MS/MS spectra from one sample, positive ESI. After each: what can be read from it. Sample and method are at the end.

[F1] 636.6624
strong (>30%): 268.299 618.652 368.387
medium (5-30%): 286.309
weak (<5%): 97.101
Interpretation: [M+H]+ of C42H85NO2; a weak lead is N-[(2S,3R)-3-hydroxyoctadecan-2-yl]tetracosanamide, CCCCCCCCCCCCCCCCCCCCCCCC(=O)NC(C)C(O)CCCCCCCCCCCCCCC or something close to it. RT = 3755 s.
Candidates for C42H85NO2 [M+H]+, with the chance of each: N-[(2S,3R)-3-hydroxyoctadecan-2-yl]tetracosanamide, CCCCCCCCCCCCCCCCCCCCCCCC(=O)NC(C)C(O)CCCCCCCCCCCCCCC 0.53; N-(1-hydroxyoctadecan-2-yl)tetracosanamide, CCCCCCCCCCCCCCCCCCCCCCCC(=O)NC(CO)CCCCCCCCCCCCCCCC 0.05; not listed 0.42
Fragment ions: 268.299 C18H38N+; 286.309 C18H40NO+; 368.387 C24H50NO+; 618.652 C42H84NO+ (loss of H2O)

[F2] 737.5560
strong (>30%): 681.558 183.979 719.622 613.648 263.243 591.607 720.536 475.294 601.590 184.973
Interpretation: Best ion formula, uncertain: C42H78N2O6P+. A better scan would help confirm this. RT = 3757 s

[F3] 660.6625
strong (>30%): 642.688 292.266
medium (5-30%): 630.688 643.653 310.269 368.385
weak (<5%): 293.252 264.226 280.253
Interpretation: Ion formula C44H86NO2+; adduct and structure open. A better scan would help confirm this. Some main peaks are unassigned, so the spectrum may be mixed. RT = 3793 s

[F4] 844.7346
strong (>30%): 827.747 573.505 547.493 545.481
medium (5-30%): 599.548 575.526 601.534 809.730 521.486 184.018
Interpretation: Best ion formula, uncertain: C53H98NO6+. A better scan would help confirm this. RT = 3895 s

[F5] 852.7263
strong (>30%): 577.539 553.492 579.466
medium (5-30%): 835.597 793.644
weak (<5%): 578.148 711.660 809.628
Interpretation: Best ion formula, uncertain: C51H98NO8+. A better scan would help confirm this. RT = 3699 s

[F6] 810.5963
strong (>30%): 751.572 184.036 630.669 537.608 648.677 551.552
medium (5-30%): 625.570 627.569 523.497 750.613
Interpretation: Best ion formula, uncertain: C46H85NO8P+. RT = 3731 s

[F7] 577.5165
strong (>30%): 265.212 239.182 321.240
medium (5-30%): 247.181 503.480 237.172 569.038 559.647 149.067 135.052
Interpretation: Best ion formula, uncertain: C37H69O4+. RT = 3827 s

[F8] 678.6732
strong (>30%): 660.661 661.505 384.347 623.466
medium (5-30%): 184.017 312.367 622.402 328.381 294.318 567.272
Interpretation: Likely formula C44H87NO3 ([M+H]+, ion C44H88NO3+). RT = 3798 s

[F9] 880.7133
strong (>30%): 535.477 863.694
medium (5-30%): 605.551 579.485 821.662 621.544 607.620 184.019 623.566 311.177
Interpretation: Best ion formula, uncertain: C52H99NO7P+. A better scan would help confirm this. RT = 3881 s

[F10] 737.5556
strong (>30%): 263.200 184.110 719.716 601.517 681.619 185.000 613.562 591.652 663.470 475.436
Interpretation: Best ion formula, uncertain: C42H78N2O6P+. A better scan would help confirm this. RT = 3831 s

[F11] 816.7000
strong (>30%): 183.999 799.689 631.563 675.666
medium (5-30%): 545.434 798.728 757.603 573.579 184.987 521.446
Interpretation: Best ion formula, uncertain: C51H94NO6+. A better scan would help confirm this. RT = 3797 s.
Fragment ions: 183.999 C7H4O6+•; 631.563 C41H75O4+ (loss of C10H19NO2); 675.666 C48H85N+•

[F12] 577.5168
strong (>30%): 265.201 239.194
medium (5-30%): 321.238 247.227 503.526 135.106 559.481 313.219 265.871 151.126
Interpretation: Ion formula C37H69O4+; adduct and structure open. A better scan would help confirm this. RT = 3701 s

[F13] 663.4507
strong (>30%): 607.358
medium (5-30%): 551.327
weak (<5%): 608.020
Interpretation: Best ion formula, uncertain: C42H64O4P+. Some main peaks are unassigned, so the spectrum may be mixed. RT = 3849 s

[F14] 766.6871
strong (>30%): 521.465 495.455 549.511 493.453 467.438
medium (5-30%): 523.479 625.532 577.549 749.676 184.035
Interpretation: Ion formula C47H92NO6+; adduct and structure open. A better scan would help confirm this. RT = 3872 s

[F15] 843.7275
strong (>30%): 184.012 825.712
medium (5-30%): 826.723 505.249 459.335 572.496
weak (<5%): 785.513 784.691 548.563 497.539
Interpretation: A weak lead: SM 44:1;O2, C49H99N2O6P, [M+H]+. A better scan would help confirm this. RT = 3810 s.
Fragment ions: 497.539 C32H69N2O+; 784.691 C47H95NO5P+ (loss of C2H5NO)

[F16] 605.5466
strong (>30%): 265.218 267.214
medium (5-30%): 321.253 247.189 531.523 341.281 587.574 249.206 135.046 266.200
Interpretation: Ion formula C39H73O4+; adduct and structure open. A better scan would help confirm this. RT = 3874 s

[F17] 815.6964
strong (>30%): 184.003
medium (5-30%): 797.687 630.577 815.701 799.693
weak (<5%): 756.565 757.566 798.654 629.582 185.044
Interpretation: Best ion formula, uncertain: C47H96N2O6P+. RT = 3828 s

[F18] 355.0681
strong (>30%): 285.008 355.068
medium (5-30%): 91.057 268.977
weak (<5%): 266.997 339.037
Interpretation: Likely siloxane background ion. RT = 3808 s

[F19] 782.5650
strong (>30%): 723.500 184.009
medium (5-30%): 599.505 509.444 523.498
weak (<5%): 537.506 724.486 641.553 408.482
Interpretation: Best ion formula, uncertain: C42H82NNaO8P+. A better scan would help confirm this. RT = 3870 s

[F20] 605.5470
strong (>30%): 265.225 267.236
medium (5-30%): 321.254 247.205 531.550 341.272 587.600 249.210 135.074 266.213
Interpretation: Ion formula C39H73O4+; adduct and structure open. A better scan would help confirm this. RT = 3742 s

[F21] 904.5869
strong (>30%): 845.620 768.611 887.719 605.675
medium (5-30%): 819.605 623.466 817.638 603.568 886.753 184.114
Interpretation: Best ion formula, uncertain: C47H87NO13P+. RT = 3829 s

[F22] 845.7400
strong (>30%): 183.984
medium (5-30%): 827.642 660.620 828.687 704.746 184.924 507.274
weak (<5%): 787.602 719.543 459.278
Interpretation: Best ion formula, uncertain: C49H102N2O6P+. A better scan would help confirm this. Some main peaks are unassigned, so the spectrum may be mixed. RT = 3811 s

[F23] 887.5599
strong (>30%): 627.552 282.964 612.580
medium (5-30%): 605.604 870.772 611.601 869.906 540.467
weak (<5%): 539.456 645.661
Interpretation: Likely formula C45H85O13P ([M+Na]+, ion C45H85NaO13P+). A better scan would help confirm this. RT = 3753 s.
Fragment ions: 627.552 C38H75O6+

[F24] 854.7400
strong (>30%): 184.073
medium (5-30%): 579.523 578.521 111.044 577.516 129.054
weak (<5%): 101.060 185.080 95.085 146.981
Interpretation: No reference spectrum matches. No formula scored well. Low-mass fragments fit 129.054 C6H9O3+, 111.044 C6H7O2+. RT = 3706 s

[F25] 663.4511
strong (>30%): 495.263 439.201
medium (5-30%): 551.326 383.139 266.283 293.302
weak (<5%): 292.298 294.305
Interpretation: [M+H]+ of C42H63O4P; probably Tris(2,4-di-tert-butylphenyl)phosphate, CC(C)(C)c1ccc(OP(=O)(Oc2ccc(C(C)(C)C)cc2C(C)(C)C)Oc2ccc(C(C)(C)C)cc2C(C)(C)C)c(C(C)(C)C)c1 or a near isomer. Class: Organic phosphoric acids and derivatives. RT = 3788 s.
Candidates for C42H63O4P [M+H]+, with the chance of each: Tris(2,4-di-tert-butylphenyl)phosphate, CC(C)(C)c1ccc(OP(=O)(Oc2ccc(C(C)(C)C)cc2C(C)(C)C)Oc2ccc(C(C)(C)C)cc2C(C)(C)C)c(C(C)(C)C)c1 0.43; tris(3,5-ditert-butylphenyl) phosphate, CC(C)(C)c1cc(OP(=O)(Oc2cc(C(C)(C)C)cc(C(C)(C)C)c2)Oc2cc(C(C)(C)C)cc(C(C)(C)C)c2)cc(C(C)(C)C)c1 0.03; not listed 0.54
Fragment ions: 383.139 C22H24O4P+; 439.201 C26H32O4P+; 495.263 C30H40O4P+ (loss of C12H24); 551.326 C34H48O4P+ (loss of C8H16)

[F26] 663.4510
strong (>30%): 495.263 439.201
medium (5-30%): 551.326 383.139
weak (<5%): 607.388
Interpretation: [M+H]+ of C42H63O4P; probably Tris(2,4-di-tert-butylphenyl)phosphate, CC(C)(C)c1ccc(OP(=O)(Oc2ccc(C(C)(C)C)cc2C(C)(C)C)Oc2ccc(C(C)(C)C)cc2C(C)(C)C)c(C(C)(C)C)c1 or a near isomer. Class: Organic phosphoric acids and derivatives. RT = 3721 s.
Candidates for C42H63O4P [M+H]+, with the chance of each: Tris(2,4-di-tert-butylphenyl)phosphate, CC(C)(C)c1ccc(OP(=O)(Oc2ccc(C(C)(C)C)cc2C(C)(C)C)Oc2ccc(C(C)(C)C)cc2C(C)(C)C)c(C(C)(C)C)c1 0.43; tris(3,5-ditert-butylphenyl) phosphate, CC(C)(C)c1cc(OP(=O)(Oc2cc(C(C)(C)C)cc(C(C)(C)C)c2)Oc2cc(C(C)(C)C)cc(C(C)(C)C)c2)cc(C(C)(C)C)c1 0.03; not listed 0.54
Fragment ions: 383.139 C22H24O4P+; 439.201 C26H32O4P+; 495.263 C30H40O4P+ (loss of C12H24); 551.326 C34H48O4P+ (loss of C8H16)

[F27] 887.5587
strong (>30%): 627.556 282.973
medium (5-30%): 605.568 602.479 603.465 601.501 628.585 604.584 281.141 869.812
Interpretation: Likely formula C45H85O13P ([M+Na]+, ion C45H85NaO13P+). Class: Glycerophospholipids. A better scan would help confirm this. RT = 3821 s.
Fragment ions: 601.501 C35H69O7+

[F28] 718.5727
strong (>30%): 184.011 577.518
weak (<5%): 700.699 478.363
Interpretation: Best ion formula, uncertain: C40H81NO7P+. A better scan would help confirm this. Some main peaks are unassigned, so the spectrum may be mixed. RT = 3729 s

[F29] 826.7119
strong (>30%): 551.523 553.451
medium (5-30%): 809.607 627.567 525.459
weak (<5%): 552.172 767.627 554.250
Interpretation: Ion formula C49H96NO8+; adduct and structure open. A better scan would help confirm this. RT = 3710 s

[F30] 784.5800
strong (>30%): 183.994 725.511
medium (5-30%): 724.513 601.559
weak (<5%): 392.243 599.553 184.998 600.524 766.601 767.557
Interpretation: Likely formula C44H82NO8P ([M+H]+, ion C44H83NO8P+). A better scan would help confirm this. RT = 3745 s.
Fragment ions: 392.243 C22H34NO5+; 725.511 C41H74O8P+ (loss of C3H9N); 767.557 C44H80O8P+ (loss of NH3)

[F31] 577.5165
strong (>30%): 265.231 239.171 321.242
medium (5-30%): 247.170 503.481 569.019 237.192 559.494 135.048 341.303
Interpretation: Best ion formula, uncertain: C37H69O4+. RT = 3763 s

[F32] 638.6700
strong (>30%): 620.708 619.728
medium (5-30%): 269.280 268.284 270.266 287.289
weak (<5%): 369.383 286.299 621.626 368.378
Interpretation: Best ion formula, uncertain: C42H86NO2+. What was isolated is the M+2 isotope of that ion. RT = 3765 s

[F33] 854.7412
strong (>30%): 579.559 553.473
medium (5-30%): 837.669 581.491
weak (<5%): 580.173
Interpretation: Ion formula C51H100NO8+; adduct and structure open. A better scan would help confirm this. RT = 3833 s

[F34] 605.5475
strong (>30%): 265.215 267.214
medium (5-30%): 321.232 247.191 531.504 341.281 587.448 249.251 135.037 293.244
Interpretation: Ion formula C39H73O4+; adduct and structure open. A better scan would help confirm this. RT = 3809 s

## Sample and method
Sample origin: Homo sapiens
Instrument: LTQ Orbitrap Velos
Preparation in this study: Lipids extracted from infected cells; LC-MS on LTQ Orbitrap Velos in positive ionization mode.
Sample metadata: time: 12 h post-infection; dose: MOI 5; material: cells; strain: 2B4; method: lipidomics, positive ionization, LTQ Orbitrap Velos; treatment: mock infection
Title: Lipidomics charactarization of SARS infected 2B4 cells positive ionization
